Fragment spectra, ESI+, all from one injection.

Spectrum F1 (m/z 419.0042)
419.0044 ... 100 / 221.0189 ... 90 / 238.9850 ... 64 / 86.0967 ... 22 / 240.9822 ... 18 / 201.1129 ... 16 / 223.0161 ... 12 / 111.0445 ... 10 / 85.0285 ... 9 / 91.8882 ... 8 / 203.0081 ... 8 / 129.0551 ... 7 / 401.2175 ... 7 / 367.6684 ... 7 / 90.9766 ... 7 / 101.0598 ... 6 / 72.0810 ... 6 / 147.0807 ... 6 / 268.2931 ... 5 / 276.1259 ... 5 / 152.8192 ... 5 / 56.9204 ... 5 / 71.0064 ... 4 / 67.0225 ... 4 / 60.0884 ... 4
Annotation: Fragments with one fitting formula: 129.0551 C6H9O3+, 111.0445 C6H7O2+, 101.0598 C5H9O2+, 86.0967 C5H12N+, 85.0285 C4H5O2+, 72.0810 C4H10N+. RT 143 s.

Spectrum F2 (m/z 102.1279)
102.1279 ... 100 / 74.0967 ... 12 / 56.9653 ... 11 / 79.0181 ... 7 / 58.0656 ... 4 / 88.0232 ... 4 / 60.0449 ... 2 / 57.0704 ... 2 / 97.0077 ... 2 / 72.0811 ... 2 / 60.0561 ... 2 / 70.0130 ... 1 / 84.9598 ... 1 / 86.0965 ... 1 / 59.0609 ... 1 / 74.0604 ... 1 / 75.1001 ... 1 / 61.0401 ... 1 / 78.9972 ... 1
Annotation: Tentatively Triethylamine, CCN(CC)CC (C6H15N, [M+H]+). RT 144 s.

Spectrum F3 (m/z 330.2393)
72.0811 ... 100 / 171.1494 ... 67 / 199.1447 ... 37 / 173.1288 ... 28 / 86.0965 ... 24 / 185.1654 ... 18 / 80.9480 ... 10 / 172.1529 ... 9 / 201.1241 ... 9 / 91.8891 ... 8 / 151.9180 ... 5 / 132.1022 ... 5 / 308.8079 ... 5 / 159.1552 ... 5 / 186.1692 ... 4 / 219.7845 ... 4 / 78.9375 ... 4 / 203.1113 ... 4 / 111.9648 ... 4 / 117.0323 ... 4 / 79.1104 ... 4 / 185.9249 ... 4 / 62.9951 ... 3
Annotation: Ion C16H32N3O4+, likely [M+H]+ of C16H31N3O4; structure open. RT 145 s.
Possible structures for C16H31N3O4 [M+H]+ (probability): 29% Val-Val-Leu, CC(C)CC(NC(=O)C(NC(=O)C(N)C(C)C)C(C)C)C(=O)O; 18% Val-Val-Ile, CCC(C)C(NC(=O)C(NC(=O)C(N)C(C)C)C(C)C)C(=O)O; 53% not listed
Fragment ions: 201.1241 C9H17N2O3+; 199.1447 C10H19N2O2+; 185.1654 C10H21N2O+; 173.1288 C8H17N2O2+; 171.1494 C9H19N2O+; 132.1022 C6H14NO2+; 86.0965 C5H12N+; 72.0811 C4H10N+

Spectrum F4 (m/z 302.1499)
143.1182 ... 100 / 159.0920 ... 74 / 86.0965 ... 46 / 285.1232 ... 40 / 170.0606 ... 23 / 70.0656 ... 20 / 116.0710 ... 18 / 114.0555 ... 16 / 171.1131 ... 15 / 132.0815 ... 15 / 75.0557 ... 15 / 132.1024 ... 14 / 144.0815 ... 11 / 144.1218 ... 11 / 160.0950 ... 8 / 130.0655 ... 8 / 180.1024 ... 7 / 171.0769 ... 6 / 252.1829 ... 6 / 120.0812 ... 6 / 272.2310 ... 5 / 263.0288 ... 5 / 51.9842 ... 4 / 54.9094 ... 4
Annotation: Likely trp-pro, NC(Cc1c[nH]c2ccccc12)C(=O)N1CCCC1C(=O)O or a close isomer (C16H19N3O3, [M+H]+). Class: Carboxylic acids and derivatives. RT 147 s.
Possible structures for C16H19N3O3 [M+H]+ (probability): 79% trp-pro, NC(Cc1c[nH]c2ccccc12)C(=O)N1CCCC1C(=O)O; 21% not listed
Fragment ions: 285.1232 C16H17N2O3+; 180.1024 C10H14NO2+; 171.1131 C8H15N2O2+; 171.0769 C7H11N2O3+; 170.0606 C11H8NO+; 159.0920 C10H11N2+; 144.0815 C10H10N+; 143.1182 C7H15N2O+; 132.1024 C6H14NO2+; 132.0815 C9H10N+; 130.0655 C9H8N+; 120.0812 C8H10N+; 116.0710 C5H10NO2+; 114.0555 C5H8NO2+; 86.0965 C5H12N+; 75.0557 C2H7N2O+; 70.0656 C4H8N+

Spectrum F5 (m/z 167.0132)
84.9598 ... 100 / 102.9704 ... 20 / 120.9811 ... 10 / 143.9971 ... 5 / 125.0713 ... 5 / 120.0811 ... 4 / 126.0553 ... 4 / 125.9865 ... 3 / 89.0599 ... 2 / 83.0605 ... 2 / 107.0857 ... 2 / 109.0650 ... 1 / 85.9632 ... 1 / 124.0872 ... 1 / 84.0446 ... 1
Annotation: Reads as inorganic or metal-containing ion. RT 149 s.

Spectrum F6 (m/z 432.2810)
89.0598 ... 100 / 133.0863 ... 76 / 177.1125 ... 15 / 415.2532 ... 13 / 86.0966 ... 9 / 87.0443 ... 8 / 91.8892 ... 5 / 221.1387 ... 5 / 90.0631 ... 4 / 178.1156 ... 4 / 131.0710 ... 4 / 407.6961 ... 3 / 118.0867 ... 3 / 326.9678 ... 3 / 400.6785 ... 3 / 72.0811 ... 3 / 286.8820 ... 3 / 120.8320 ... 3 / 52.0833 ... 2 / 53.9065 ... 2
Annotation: [M+NH4]+ of C18H38O10, probably Nonaethylene glycol, OCCOCCOCCOCCOCCOCCOCCOCCOCCO. RT 149 s.
Possible structures for C18H38O10 [M+NH4]+ (probability): 86% Nonaethylene glycol, OCCOCCOCCOCCOCCOCCOCCOCCOCCO; 14% not listed
Fragment ions: 415.2532 C18H39O10+; 221.1387 C10H21O5+ from *CCOCCOCCOCCOCCO; 177.1125 C8H17O4+ from *CCOCCOCCOCCO; 133.0863 C6H13O3+ from *CCOCCOCCO; 89.0598 C4H9O2+ from *CCOCCO; 87.0443 C4H7O2+

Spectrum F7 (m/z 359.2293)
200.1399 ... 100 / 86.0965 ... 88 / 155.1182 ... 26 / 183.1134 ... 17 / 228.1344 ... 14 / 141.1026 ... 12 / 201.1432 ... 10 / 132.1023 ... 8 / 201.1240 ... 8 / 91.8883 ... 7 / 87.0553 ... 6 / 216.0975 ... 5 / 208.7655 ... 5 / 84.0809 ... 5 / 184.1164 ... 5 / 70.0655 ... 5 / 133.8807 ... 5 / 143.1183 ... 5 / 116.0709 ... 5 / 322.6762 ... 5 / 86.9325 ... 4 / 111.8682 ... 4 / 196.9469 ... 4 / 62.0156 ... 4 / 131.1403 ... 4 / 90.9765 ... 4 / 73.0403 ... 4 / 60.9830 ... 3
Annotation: [M+H]+ of C16H30N4O5; a weak lead is Asn-Leu-Ile, CCC(C)C(NC(=O)C(CC(C)C)NC(=O)C(N)CC(N)=O)C(=O)O or something close to it. Class: Polypeptides. RT 150 s.
Fragment ions: 228.1344 C10H18N3O3+; 216.0975 C8H14N3O4+; 201.1240 C9H17N2O3+; 200.1399 C9H18N3O2+; 183.1134 C9H15N2O2+; 155.1182 C8H15N2O+; 143.1183 C7H15N2O+; 141.1026 C7H13N2O+; 132.1023 C6H14NO2+; 116.0709 C5H10NO2+; 87.0553 C3H7N2O+; 86.0965 C5H12N+; 84.0809 C5H10N+; 70.0655 C4H8N+

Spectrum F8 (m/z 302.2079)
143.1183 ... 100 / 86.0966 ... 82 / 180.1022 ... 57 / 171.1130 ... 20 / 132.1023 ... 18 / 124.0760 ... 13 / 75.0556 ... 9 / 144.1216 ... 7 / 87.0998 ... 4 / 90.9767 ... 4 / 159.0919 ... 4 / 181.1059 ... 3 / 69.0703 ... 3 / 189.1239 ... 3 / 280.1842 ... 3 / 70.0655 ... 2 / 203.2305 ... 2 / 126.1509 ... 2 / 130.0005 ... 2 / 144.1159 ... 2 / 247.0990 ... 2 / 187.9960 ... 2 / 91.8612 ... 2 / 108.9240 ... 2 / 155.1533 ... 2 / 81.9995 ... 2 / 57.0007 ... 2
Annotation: Best ion formula, uncertain: C14H28N3O4+. RT 152 s.
Fragment ions: 171.1130 C8H15N2O2+; 143.1183 C7H15N2O+; 132.1023 C6H14NO2+; 124.0760 C7H10NO+; 86.0966 C5H12N+; 75.0556 C2H7N2O+

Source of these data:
Sample origin: Homo sapiens
Mass spectrometer: Q Exactive
Preparation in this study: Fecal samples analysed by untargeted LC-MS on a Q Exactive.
Clinical group: inflammatory bowel disease
Material: feces
Data set: IBD Stool Samples Metabolomics
Tags: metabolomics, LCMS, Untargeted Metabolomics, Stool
